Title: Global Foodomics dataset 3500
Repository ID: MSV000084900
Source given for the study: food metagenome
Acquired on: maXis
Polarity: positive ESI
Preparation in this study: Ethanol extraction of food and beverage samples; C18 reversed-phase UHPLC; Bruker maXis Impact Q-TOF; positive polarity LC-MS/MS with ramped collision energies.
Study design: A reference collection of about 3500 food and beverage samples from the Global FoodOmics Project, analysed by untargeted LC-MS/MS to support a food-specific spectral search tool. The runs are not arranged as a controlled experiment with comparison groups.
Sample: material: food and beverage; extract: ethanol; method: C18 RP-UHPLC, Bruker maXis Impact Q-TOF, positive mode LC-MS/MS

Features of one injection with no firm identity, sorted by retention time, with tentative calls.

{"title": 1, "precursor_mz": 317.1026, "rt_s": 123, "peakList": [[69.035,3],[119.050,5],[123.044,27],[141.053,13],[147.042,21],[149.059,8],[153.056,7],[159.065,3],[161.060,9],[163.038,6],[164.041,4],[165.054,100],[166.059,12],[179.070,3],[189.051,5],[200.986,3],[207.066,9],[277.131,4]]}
Likely formula C17H16O6 ([M+H]+, ion C17H17O6+). This scan alone may not settle the call. Estimated probability 0.90.
Annotated peaks: 165.054 C9H9O3+ loss of C8H8O3 | 163.038 C9H7O3+ loss of C8H10O3 | 161.060 C10H9O2+ loss of C7H8O4 | 149.059 C9H9O2+ loss of C8H8O4 | 123.044 C7H7O2+ loss of C10H10O4

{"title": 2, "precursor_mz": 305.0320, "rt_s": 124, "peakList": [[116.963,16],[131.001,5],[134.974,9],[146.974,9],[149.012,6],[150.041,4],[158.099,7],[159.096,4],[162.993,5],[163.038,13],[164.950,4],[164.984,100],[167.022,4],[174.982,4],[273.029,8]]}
Reads as inorganic or metal-containing ion. Estimated probability 0.80.

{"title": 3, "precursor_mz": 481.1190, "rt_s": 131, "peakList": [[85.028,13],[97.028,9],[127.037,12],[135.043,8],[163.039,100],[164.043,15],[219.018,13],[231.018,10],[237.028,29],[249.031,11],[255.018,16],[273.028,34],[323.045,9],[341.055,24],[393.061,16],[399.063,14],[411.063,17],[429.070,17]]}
Fragments with one fitting formula: 97.028 C5H5O2+, 85.028 C4H5O2+.

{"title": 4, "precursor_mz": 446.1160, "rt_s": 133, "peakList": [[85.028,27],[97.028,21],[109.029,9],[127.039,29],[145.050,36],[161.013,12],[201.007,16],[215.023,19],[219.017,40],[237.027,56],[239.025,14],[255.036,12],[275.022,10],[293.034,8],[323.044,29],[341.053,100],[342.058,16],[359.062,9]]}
Fragments with one fitting formula: 127.039 C6H7O3+, 85.028 C4H5O2+.

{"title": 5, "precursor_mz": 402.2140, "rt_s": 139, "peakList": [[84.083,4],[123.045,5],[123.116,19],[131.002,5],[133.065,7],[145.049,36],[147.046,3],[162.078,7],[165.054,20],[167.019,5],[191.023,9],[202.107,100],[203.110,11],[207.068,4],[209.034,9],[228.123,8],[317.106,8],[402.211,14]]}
Likely formula C19H31NO8 ([M+H]+, ion C19H32NO8+). Estimated probability 0.77.
Candidates for C19H31NO8 [M+H]+, with the chance of each: 0.22 CC1(C)CC(OC(=O)CCC(=O)O)CC(C)(C)N1CCOC(=O)CCC(=O)O (in silico) | 0.78 something else
Annotated peaks: 402.211 C19H32NO8+ (precursor) | 228.123 C11H18NO4+ loss of C8H14O4 | 202.107 C9H16NO4+ | 165.054 C9H9O3+ | 145.049 C6H9O4+ | 133.065 C9H9O+ | 123.116 C9H15+ | 123.045 C7H7O2+

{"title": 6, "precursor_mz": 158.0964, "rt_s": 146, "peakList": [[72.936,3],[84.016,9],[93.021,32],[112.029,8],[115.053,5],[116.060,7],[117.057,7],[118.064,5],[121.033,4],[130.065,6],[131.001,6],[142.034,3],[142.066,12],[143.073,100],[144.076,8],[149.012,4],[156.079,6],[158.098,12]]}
Likely formula C11H11N ([M+H]+, ion C11H12N+). This scan alone may not settle the call. Estimated probability 0.73.
Annotated peaks: 158.098 C11H12N+ (precursor) | 143.073 C10H9N+• | 130.065 C9H8N+ loss of C2H4

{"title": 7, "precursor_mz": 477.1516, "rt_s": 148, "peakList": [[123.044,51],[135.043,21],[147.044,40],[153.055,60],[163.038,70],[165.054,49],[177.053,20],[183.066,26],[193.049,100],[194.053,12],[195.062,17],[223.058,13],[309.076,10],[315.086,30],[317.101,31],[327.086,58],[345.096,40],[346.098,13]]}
Ion formula probably C25H26NaO8+. Estimated probability 0.54.
Annotated peaks: 345.096 C18H17O7+ loss of C7H9NaO | 327.086 C18H15O6+ loss of C7H11NaO2 | 317.101 C17H17O6+ loss of C8H9NaO2 | 315.086 C17H15O6+ loss of C8H11NaO2 | 309.076 C18H13O5+ loss of C7H13NaO3 | 195.062 C8H12NaO4+ | 193.049 C10H9O4+ | 177.053 C10H9O3+ | 165.054 C9H9O3+ | 163.038 C9H7O3+ | 153.055 C8H9O3+ | 147.044 C9H7O2+ | 135.043 C8H7O2+ | 123.044 C7H7O2+

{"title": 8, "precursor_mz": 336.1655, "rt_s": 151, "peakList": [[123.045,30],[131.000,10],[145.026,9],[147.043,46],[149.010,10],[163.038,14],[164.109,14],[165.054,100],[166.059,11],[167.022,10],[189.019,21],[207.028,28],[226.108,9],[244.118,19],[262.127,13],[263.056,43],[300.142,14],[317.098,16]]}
Reads as calcium adduct ion (CaC9H29N4O5Na+). Estimated probability 0.54.
